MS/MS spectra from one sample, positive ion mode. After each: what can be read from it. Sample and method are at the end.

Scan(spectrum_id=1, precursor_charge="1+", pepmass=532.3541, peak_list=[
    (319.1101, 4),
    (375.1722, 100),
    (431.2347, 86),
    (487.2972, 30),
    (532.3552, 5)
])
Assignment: Candidate ion formulas, none certain: C31H51NO4P+ 0.44. Losses from the precursor: C2H7N to 487.2972. Observed at 5.7 min.

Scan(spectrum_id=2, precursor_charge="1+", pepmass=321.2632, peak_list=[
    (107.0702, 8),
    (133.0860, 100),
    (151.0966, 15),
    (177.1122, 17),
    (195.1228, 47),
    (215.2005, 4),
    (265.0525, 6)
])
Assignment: [M+H]+ of C17H36O5; best candidate, uncertain: 2-[2-[2-(2-nonoxyethoxy)ethoxy]ethoxy]ethanol, CCCCCCCCCOCCOCCOCCOCCO. Class: Organooxygen compounds. Estimated probability 0.70. Observed at 5.7 min.
Annotated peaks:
  107.0702 C4H11O3+
  151.0966 C6H15O4+ loss of C11H22O
  195.1228 C8H19O5+ loss of C9H18
Structure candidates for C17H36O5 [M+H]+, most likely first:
  2-[2-[2-(2-nonoxyethoxy)ethoxy]ethoxy]ethanol, CCCCCCCCCOCCOCCOCCOCCO, p=70%
  2-[2-[2-[2-(7-methyloctoxy)ethoxy]ethoxy]ethoxy]ethanol, CC(C)CCCCCCOCCOCCOCCOCCO, p=3%
  something else, p=27%

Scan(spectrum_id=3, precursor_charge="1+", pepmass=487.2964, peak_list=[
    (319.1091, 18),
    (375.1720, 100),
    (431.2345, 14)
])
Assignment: [M+H]+ of C29H43O4P; best candidate, uncertain: CC(C)(C)c1cc2c(c(C(C)(C)C)c1)OP(=O)(O)Oc1c(cc(C(C)(C)C)cc1C(C)(C)C)C2. Class: Organic phosphoric acids and derivatives. Estimated probability 0.54. Observed at 5.8 min.
Annotated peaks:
  319.1091 C17H20O4P+ loss of C12H24
  375.1720 C21H28O4P+ loss of C8H16
  431.2345 C25H36O4P+ loss of C4H8
Structure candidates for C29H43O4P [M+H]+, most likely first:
  CC(C)(C)c1cc2c(c(C(C)(C)C)c1)OP(=O)(O)Oc1c(cc(C(C)(C)C)cc1C(C)(C)C)C2, p=54%
  CC(C)(C)c1ccc2c(C(C)(C)C)c1Cc1c(C(C)(C)C)ccc(c1C(C)(C)C)OP(=O)(O)O2, p=4%
  COP1(=O)Oc2c(cc(C(C)(C)C)cc2C(C)(C)C)-c2cc(C(C)(C)C)cc(C(C)(C)C)c2O1, p=4%
  CC(C)(C)c1cc2c(c(C(C)(C)C)c1)Cc1c(cc(C(C)(C)C)cc1C(C)(C)C)OP(=O)(O)O2, p=4%
  something else, p=34%

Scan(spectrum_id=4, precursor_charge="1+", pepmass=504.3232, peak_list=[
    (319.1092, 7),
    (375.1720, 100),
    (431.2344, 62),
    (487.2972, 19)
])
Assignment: Tentative composition C29H47NO4P+. Estimated probability 0.59. Observed at 5.8 min.
Annotated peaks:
  319.1092 C17H20O4P+ loss of C12H27N
  375.1720 C21H28O4P+ loss of C8H19N
  431.2344 C25H36O4P+ loss of C4H11N
  487.2972 C29H44O4P+ loss of NH3
Structure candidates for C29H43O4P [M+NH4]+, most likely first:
  CC(C)(C)c1cc2c(c(C(C)(C)C)c1)OP(=O)(O)Oc1c(cc(C(C)(C)C)cc1C(C)(C)C)C2, p=47%
  something else, p=53%

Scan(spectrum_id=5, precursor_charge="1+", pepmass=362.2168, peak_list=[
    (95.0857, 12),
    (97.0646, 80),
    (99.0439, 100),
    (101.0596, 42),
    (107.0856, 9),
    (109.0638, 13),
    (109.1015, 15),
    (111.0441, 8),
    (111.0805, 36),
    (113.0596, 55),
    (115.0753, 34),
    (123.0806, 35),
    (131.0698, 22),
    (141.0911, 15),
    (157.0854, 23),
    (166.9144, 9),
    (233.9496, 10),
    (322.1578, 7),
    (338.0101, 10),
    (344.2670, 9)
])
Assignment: Likely formula C17H28O7 ([M+NH4]+, ion C17H32NO7+). Estimated probability 0.79. Observed at 5.8 min.
Annotated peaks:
  95.0857 C7H11+
  97.0646 C6H9O+
  99.0439 C5H7O2+
  101.0596 C5H9O2+
  107.0856 C8H11+
  109.0638 C7H9O+
  109.1015 C8H13+
  111.0441 C6H7O2+
  111.0805 C7H11O+
  113.0596 C6H9O2+
  115.0753 C6H11O2+
  123.0806 C8H11O+
  131.0698 C6H11O3+
  141.0911 C8H13O2+
  157.0854 C8H13O3+

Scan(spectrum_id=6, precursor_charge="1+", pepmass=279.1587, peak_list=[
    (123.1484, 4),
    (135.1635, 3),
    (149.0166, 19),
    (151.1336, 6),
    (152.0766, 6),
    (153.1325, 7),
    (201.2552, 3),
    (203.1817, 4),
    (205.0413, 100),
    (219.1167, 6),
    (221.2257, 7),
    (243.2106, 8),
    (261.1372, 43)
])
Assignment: The ion is C16H23O4+. This scan alone may not settle the call. Some main peaks are unassigned, so the spectrum may be mixed. Observed at 5.9 min.

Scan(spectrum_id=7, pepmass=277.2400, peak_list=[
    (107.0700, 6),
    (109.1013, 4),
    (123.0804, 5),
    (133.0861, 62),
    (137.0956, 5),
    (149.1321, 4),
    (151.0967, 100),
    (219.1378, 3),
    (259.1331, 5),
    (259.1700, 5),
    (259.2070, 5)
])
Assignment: Unknown. Observed at 5.9 min.

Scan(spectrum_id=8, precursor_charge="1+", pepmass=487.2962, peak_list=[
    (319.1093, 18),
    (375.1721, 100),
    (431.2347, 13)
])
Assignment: [M+H]+ of C29H43O4P; best candidate, uncertain: CC(C)(C)c1cc2c(c(C(C)(C)C)c1)OP(=O)(O)Oc1c(cc(C(C)(C)C)cc1C(C)(C)C)C2. Class: Organic phosphoric acids and derivatives. Estimated probability 0.54. Observed at 6.0 min.
Annotated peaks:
  319.1093 C17H20O4P+ loss of C12H24
  375.1721 C21H28O4P+ loss of C8H16
  431.2347 C25H36O4P+ loss of C4H8
Structure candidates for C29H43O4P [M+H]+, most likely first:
  CC(C)(C)c1cc2c(c(C(C)(C)C)c1)OP(=O)(O)Oc1c(cc(C(C)(C)C)cc1C(C)(C)C)C2, p=54%
  CC(C)(C)c1ccc2c(C(C)(C)C)c1Cc1c(C(C)(C)C)ccc(c1C(C)(C)C)OP(=O)(O)O2, p=4%
  COP1(=O)Oc2c(cc(C(C)(C)C)cc2C(C)(C)C)-c2cc(C(C)(C)C)cc(C(C)(C)C)c2O1, p=4%
  CC(C)(C)c1cc2c(c(C(C)(C)C)c1)Cc1c(cc(C(C)(C)C)cc1C(C)(C)C)OP(=O)(O)O2, p=4%
  something else, p=34%

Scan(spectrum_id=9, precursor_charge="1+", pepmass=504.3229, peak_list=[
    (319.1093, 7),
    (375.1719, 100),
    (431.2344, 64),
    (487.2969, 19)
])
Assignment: Tentative composition C29H47NO4P+. Estimated probability 0.59. Observed at 6.0 min.
Annotated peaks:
  319.1093 C17H20O4P+ loss of C12H27N
  375.1719 C21H28O4P+ loss of C8H19N
  431.2344 C25H36O4P+ loss of C4H11N
  487.2969 C29H44O4P+ loss of NH3
Structure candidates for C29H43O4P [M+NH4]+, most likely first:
  CC(C)(C)c1cc2c(c(C(C)(C)C)c1)OP(=O)(O)Oc1c(cc(C(C)(C)C)cc1C(C)(C)C)C2, p=47%
  something else, p=53%

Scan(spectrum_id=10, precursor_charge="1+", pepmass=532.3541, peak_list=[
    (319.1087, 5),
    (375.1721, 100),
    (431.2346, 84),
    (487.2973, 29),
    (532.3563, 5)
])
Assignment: Candidate ion formulas, none certain: C31H51NO4P+ 0.38. Losses from the precursor: C2H7N to 487.2973. Observed at 6.0 min.

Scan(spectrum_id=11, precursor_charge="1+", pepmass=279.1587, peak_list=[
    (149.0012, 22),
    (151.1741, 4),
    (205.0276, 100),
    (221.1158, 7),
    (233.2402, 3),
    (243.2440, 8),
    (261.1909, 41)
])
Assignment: The ion is C16H23O4+. This scan alone may not settle the call. Some main peaks are unassigned, so the spectrum may be mixed. Observed at 6.0 min.

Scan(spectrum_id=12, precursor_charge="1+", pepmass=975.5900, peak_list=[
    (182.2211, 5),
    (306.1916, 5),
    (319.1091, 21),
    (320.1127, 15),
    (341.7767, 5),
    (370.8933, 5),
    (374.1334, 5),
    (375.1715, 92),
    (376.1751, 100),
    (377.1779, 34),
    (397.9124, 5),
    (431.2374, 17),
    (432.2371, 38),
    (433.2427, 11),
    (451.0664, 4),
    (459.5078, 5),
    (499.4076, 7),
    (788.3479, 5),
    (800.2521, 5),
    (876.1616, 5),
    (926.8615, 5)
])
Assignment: Tentative composition C58H87O8P2+. The selected precursor is its M+2 isotope peak. Observed at 6.1 min.

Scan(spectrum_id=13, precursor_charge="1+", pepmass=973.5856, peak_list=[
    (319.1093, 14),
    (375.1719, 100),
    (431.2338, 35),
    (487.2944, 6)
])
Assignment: Tentative composition C58H87O8P2+. Estimated probability 0.83. Observed at 6.2 min.
Annotated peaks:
  319.1093 C17H20O4P+
  375.1719 C21H28O4P+
  487.2944 C22H49O7P2+
Structure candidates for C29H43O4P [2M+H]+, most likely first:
  CC(C)(C)c1cc2c(c(C(C)(C)C)c1)OP(=O)(O)Oc1c(cc(C(C)(C)C)cc1C(C)(C)C)C2, p=30%
  something else, p=70%

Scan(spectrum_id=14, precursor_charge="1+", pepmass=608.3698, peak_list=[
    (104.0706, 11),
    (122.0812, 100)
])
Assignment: Candidate ion formulas, none certain: C33H55NO7P+ 0.64. Top candidate: [M+H]+ of C33H54NO7P. Assuming C33H55NO7P+: fragments: 122.0812 C4H12NO3+, 104.0706 C4H10NO2+. Observed at 6.2 min.

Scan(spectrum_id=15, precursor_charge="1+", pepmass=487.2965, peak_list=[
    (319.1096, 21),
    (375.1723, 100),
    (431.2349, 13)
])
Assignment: [M+H]+ of C29H43O4P; best candidate, uncertain: CC(C)(C)c1cc2c(c(C(C)(C)C)c1)OP(=O)(O)Oc1c(cc(C(C)(C)C)cc1C(C)(C)C)C2. Estimated probability 0.54. Observed at 6.3 min.
Annotated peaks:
  319.1096 C17H20O4P+ loss of C12H24
  375.1723 C21H28O4P+ loss of C8H16
  431.2349 C25H36O4P+ loss of C4H8
Structure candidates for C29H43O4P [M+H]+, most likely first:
  CC(C)(C)c1cc2c(c(C(C)(C)C)c1)OP(=O)(O)Oc1c(cc(C(C)(C)C)cc1C(C)(C)C)C2, p=54%
  CC(C)(C)c1ccc2c(C(C)(C)C)c1Cc1c(C(C)(C)C)ccc(c1C(C)(C)C)OP(=O)(O)O2, p=4%
  COP1(=O)Oc2c(cc(C(C)(C)C)cc2C(C)(C)C)-c2cc(C(C)(C)C)cc(C(C)(C)C)c2O1, p=4%
  CC(C)(C)c1cc2c(c(C(C)(C)C)c1)Cc1c(cc(C(C)(C)C)cc1C(C)(C)C)OP(=O)(O)O2, p=4%
  something else, p=34%

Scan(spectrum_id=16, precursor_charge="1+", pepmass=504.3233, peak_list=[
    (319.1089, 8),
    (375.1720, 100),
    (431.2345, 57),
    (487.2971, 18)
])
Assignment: Tentative composition C29H47NO4P+. Estimated probability 0.59. Observed at 6.3 min.
Annotated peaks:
  319.1089 C17H20O4P+ loss of C12H27N
  375.1720 C21H28O4P+ loss of C8H19N
  431.2345 C25H36O4P+ loss of C4H11N
  487.2971 C29H44O4P+ loss of NH3
Structure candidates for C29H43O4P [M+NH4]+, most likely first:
  CC(C)(C)c1cc2c(c(C(C)(C)C)c1)OP(=O)(O)Oc1c(cc(C(C)(C)C)cc1C(C)(C)C)C2, p=47%
  something else, p=53%

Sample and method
Sample origin: Homo sapiens
Mass spectrometer: LTQ Orbitrap Velos
Preparation in this study: Lipids extracted from cell monolayers by chloroform/methanol (MPLEx); lipid phase analysed by LC-MS/MS on an LTQ Orbitrap Velos, positive mode.
Time: 0 h
Material: hepatocarcinoma cell line cells
Extract: chloroform/methanol lipid phase (MPLEx)
Method: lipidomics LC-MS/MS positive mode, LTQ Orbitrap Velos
Treatment: mock infection (no virus)
Data set: Hepatocarcinoma cell line Lipidome response to Ebola (GNPS)
Accession: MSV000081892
